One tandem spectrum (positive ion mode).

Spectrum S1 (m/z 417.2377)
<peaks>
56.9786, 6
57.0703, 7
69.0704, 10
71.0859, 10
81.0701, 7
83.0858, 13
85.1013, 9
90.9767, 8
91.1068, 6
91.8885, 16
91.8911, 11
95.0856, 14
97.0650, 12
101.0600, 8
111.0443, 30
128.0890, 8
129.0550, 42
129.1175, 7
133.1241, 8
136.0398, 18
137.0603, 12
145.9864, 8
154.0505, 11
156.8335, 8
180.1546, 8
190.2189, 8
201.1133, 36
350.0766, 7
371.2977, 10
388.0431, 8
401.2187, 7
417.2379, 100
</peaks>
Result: Best ion formula, uncertain: C19H39NaO6P+. This ion alone may not settle the call. Eluted at 6.1 min.

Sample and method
Organism or sample type: Homo sapiens
MS platform: Q Exactive
Preparation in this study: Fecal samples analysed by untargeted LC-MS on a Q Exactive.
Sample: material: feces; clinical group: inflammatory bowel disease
Project: IBD Stool Samples Metabolomics
Repository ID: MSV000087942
